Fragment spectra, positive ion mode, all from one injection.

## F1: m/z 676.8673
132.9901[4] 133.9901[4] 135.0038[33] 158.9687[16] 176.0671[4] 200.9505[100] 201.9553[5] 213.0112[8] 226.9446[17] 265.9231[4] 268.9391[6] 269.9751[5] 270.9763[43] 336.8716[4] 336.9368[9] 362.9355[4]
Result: Reads as inorganic or metal-containing ion. (p = 0.80). RT = 12.0 min

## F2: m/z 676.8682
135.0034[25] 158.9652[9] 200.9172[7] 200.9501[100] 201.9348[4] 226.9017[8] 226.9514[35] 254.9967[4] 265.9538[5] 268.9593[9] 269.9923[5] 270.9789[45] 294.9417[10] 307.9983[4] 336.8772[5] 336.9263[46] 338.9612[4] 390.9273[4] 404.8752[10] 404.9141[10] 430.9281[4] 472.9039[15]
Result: Reads as inorganic or metal-containing ion. (p = 0.80). RT = 12.1 min

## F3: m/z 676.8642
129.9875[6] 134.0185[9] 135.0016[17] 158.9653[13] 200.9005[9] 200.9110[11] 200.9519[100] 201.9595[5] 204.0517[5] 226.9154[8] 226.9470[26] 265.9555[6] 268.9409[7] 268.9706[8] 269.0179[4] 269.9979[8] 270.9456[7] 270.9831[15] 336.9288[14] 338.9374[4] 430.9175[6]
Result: Reads as inorganic or metal-containing ion. (p = 0.80). RT = 11.6 min

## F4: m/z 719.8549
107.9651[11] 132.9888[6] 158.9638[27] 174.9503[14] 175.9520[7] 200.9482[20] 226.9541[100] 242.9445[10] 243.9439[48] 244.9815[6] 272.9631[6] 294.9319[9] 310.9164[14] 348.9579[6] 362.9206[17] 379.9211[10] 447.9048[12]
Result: Likely salt cluster ion: C9H9NO21Na11+. (p = 0.54). RT = 12.2 min

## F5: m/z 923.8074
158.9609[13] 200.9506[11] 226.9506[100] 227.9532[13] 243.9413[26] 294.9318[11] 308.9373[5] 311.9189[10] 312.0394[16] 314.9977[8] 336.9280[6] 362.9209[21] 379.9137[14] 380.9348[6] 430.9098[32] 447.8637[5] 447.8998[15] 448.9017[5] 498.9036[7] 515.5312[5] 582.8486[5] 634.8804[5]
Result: Likely salt cluster ion: C13H16NO24Na12K2+. (p = 0.76). RT = 11.9 min

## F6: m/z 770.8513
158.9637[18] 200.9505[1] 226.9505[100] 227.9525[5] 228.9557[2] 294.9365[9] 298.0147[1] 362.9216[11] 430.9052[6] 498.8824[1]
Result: Likely salt cluster ion: C11H7O18F6Na10+. (p = 0.90). RT = 11.5 min

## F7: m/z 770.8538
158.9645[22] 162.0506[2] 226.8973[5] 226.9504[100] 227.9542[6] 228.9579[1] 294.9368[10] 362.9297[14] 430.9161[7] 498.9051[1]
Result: Likely salt cluster ion: C11H7O18F6Na10+. (p = 0.90). RT = 12.0 min

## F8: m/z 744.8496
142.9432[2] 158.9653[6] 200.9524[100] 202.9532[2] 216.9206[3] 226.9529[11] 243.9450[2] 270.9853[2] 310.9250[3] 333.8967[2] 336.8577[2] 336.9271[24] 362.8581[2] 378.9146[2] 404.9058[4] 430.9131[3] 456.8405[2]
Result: Likely salt cluster ion: C8H13O22PNa11+. (p = 0.62). RT = 12.2 min

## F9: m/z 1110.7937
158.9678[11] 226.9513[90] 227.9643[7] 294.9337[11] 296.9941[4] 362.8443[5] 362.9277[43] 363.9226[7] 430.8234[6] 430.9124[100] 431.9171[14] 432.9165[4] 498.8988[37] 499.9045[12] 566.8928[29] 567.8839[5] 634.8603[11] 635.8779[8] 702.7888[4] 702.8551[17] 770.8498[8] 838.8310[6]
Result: Likely salt cluster ion: C16H12O28F6Na15+. (p = 0.90). RT = 11.6 min

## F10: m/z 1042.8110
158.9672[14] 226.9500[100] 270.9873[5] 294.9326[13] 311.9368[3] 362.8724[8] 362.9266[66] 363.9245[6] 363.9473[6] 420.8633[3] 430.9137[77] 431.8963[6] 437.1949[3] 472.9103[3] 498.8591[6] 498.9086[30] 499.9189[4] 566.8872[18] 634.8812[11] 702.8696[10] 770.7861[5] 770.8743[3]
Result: Likely salt cluster ion: C15H11O26F6Na14+. (p = 0.94). RT = 12.0 min

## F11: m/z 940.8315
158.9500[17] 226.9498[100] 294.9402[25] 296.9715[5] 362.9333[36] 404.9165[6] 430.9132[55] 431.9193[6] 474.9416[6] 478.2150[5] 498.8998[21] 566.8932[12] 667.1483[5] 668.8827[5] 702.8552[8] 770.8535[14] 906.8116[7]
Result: Ion formula probably C60H110NO6+. A better scan would help confirm this. Much of the strong signal is not assigned to this ion. RT = 11.6 min

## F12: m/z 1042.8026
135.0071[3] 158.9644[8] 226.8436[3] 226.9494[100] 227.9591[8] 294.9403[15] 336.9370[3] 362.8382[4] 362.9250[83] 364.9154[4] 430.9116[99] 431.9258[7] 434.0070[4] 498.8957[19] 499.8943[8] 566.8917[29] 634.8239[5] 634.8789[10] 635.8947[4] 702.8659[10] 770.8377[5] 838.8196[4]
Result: Likely salt cluster ion: C15H13O28F3Na15+. (p = 0.95). RT = 11.5 min

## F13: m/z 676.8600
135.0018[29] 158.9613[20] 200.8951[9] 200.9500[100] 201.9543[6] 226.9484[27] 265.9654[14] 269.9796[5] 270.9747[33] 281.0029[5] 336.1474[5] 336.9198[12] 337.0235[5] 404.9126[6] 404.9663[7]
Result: Reads as inorganic or metal-containing ion. (p = 0.80). RT = 11.9 min

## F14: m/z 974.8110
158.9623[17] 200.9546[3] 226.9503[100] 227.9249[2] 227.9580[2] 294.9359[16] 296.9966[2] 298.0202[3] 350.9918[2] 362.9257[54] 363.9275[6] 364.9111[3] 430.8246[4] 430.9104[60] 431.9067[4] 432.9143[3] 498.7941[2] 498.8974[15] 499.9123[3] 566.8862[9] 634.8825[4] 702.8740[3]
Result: Likely salt cluster ion: C14H14O28Na15+. (p = 0.65). RT = 11.9 min

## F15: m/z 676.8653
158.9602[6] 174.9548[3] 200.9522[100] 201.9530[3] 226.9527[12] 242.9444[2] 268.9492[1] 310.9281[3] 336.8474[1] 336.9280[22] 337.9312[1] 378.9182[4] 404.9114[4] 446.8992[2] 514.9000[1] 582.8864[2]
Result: Reads as inorganic or metal-containing ion. (p = 0.80). RT = 12.3 min

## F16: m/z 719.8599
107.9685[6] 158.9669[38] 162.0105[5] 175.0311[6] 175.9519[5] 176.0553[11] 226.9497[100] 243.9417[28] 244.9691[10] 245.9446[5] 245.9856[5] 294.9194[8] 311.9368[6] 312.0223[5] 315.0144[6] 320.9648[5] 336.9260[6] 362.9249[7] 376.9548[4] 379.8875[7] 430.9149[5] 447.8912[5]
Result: Likely salt cluster ion: C9H9NO21Na11+. (p = 0.54). RT = 12.0 min

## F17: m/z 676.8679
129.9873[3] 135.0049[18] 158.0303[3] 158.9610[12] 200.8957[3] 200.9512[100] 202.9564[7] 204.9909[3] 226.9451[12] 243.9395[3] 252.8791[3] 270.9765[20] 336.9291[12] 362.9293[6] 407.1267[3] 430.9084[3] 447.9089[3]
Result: Reads as inorganic or metal-containing ion. (p = 0.80). RT = 12.1 min

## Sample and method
Source given for the study: animalia
MS platform: maXis
Preparation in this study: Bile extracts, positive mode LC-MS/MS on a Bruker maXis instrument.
Method: positive mode LC-MS/MS, maXis
Material: bile
Dataset: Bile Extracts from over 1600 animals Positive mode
